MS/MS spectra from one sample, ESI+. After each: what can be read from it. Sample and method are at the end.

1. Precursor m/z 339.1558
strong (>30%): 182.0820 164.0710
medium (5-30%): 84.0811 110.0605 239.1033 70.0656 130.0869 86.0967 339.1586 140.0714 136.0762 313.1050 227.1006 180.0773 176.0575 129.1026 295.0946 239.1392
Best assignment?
Formula candidates: C16H23N2O6+, score 0.37. Losses from the precursor: C8H13NO5 to 136.0762. By mass alone: 140.0714 C7H10NO2+, 136.0762 C8H10NO+, 130.0869 C6H12NO2+, 129.1026 C6H13N2O+, 110.0605 C6H8NO+, 86.0967 C5H12N+, 84.0811 C5H10N+, 70.0656 C4H8N+. Commonly read as 86.0967 (leucine or isoleucine immonium), 84.0811 (lysine or pipecolate immonium), 70.0656 (proline immonium), though other structures fit. Retention 122 s.

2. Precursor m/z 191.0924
strong (>30%): 87.0443 [C4H7O2+] 162.0553
medium (5-30%): 105.9634 146.0606 163.0588 69.0340 [C4H5O+] 105.0549 [C4H9O3+ loss of C4H6O2] 107.9603 175.0795 69.0705 [C5H9+] 88.0478 133.0657 155.1077 137.0970
weak (<5%): 128.0199 115.0759 109.1018 149.9538
What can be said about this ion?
Ion C8H15O5+, likely [M+H]+ of C8H14O5; structure open. Confidence 0.76. Retention 120 s.

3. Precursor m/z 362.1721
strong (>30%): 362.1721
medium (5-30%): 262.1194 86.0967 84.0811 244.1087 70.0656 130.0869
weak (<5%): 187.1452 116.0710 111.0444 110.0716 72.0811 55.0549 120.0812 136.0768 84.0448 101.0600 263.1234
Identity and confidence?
Formula candidates: C18H24N3O5+, score 0.67. Top candidate: [M+H]+ of C18H23N3O5. Under C18H24N3O5+: main product ions: 262.1194 C13H16N3O3+, 244.1087 C13H14N3O2+, 187.1452 C9H19N2O2+, 136.0768 C8H10NO+, 130.0869 C6H12NO2+, 120.0812 C8H10N+, 116.0710 C5H10NO2+, 111.0444 C6H7O2+, 110.0716 C5H8N3+, 101.0600 C5H9O2+, 86.0967 C5H12N+, 84.0811 C5H10N+, 84.0448 C4H6NO+, 72.0811 C4H10N+, 70.0656 C4H8N+, 55.0549 C4H7+. Retention 121 s.

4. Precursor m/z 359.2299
strong (>30%): 86.0967 [C5H12N+]
medium (5-30%): 72.0812 [C4H10N+] 132.1025 [C6H14NO2+] 87.0443 [C4H7O2+] 143.1185 [C7H15N2O+] 183.1135 [C9H15N2O2+] 203.1398 [C9H19N2O3+] 182.1296 [C9H16N3O+] 70.0656 [C4H8N+] 171.1134 [C8H15N2O2+] 84.0811 [C5H10N+] 87.1001 270.1819 [C13H24N3O3+ loss of C3H7NO2] 157.0976 [C7H13N2O2+] 129.1029 [C6H13N2O+] 341.2193 [C16H29N4O4+ loss of H2O] 131.0709 [C6H11O3+]
weak (<5%): 86.0603 [C4H8NO+]
Annotation?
[M+H]+ of C16H30N4O5; a weak lead is Gln-Val-Leu, CC(C)CC(NC(=O)C(NC(=O)C(N)CCC(N)=O)C(C)C)C(=O)O or something close to it. Confidence 0.51. Retention 124 s.
Structure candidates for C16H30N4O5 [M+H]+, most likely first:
Gln-Val-Leu, CC(C)CC(NC(=O)C(NC(=O)C(N)CCC(N)=O)C(C)C)C(=O)O 33%
Gln-Val-Ile, CCC(C)C(NC(=O)C(NC(=O)C(N)CCC(N)=O)C(C)C)C(=O)O 12%
none of these 55%

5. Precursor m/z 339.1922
strong (>30%): 339.1920 [C17H27N2O5+ (precursor)] 182.0820 [C9H12NO3+] 164.0710 [C9H10NO2+]
medium (5-30%): 110.0605 [C6H8NO+] 239.1032 [C11H15N2O4+] 84.0812 [C5H10N+] 70.0657 [C4H8N+] 130.0868 [C6H12NO2+] 140.0714 [C7H10NO2+] 239.1396 [C12H19N2O3+] 136.0762 [C8H10NO+] 101.0599 [C5H9O2+] 86.0967 [C5H12N+] 183.0853 165.0744 223.1080 [C11H15N2O3+] 112.0760 [C6H10NO+] 227.1007
Which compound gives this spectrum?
Tentative composition C17H27N2O5+. A better scan would help confirm this. Confidence 0.78. Retention 120 s.

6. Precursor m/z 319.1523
strong (>30%): 277.1302 [C13H17N4O3+ loss of CH2N2] 319.1520 [C14H19N6O3+ (precursor)] 302.1256 [C14H16N5O3+ loss of NH3]
medium (5-30%): 259.1196 [C13H15N4O2+ loss of CH4N2O] 278.1340 159.1133 [C7H15N2O2+] 231.0770 [C12H11N2O3+ loss of C2H8N4] 303.1291 284.1150 [C14H14N5O2+ loss of H2O + NH3] 233.1403 [C12H17N4O+ loss of C2H2N2O2]
weak (<5%): 86.0967 [C5H12N+] 70.0657 [C4H8N+] 72.0813 132.0450 84.0810 260.1226 187.1086 173.1292
Which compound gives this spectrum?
Tentative composition C14H19N6O3+. A better scan would help confirm this. Confidence 0.75. Retention 123 s.

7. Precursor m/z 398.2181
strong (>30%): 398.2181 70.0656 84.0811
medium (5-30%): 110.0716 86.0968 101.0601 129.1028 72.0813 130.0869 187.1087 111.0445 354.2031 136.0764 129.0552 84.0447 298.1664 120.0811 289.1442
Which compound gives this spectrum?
By mass alone: 136.0764 C8H10NO+, 130.0869 C6H12NO2+, 129.1028 C6H13N2O+, 129.0552 C6H9O3+, 120.0811 C8H10N+, 111.0445 C6H7O2+, 110.0716 C5H8N3+, 101.0601 C5H9O2+, 86.0968 C5H12N+, 84.0811 C5H10N+, 84.0447 C4H6NO+, 72.0813 C4H10N+, 70.0656 C4H8N+. Commonly read as 136.0764 (tyrosine immonium), 120.0811 (phenylalanine immonium), 110.0716 (histidine immonium), though other structures fit. Retention 122 s.

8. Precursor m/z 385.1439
strong (>30%): 237.0586 [C12H13O3S+] 181.0866 [C10H13O3+] 326.1065 [C15H20NO5S+ loss of C2H5NO]
medium (5-30%): 225.0585 [C11H13O3S+] 238.0621 227.0744 [C11H15O3S+] 194.0405 [C10H10O2S+•] 222.1134 [C12H16NO3+] 297.1564 385.1433 [C17H25N2O6S+ (precursor)] 70.0656 [C4H8N+] 196.0561 314.1063 [C14H20NO5S+ loss of C3H5NO] 182.0899 221.1052 215.1395 [C10H19N2O3+] 86.0967 [C5H12N+] 195.1026 [C11H15O3+]
Best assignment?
Ion C17H25N2O6S+, likely [M+H]+ of C17H24N2O6S; structure open. Confidence 0.72. Retention 123 s.

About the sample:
Organism or sample type: Homo sapiens
Acquired on: Q Exactive
Material form: aqueous
Method: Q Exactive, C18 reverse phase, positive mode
Material: feces
Treatment: vegan diet
Extract: methanol-water (1:1)
Title: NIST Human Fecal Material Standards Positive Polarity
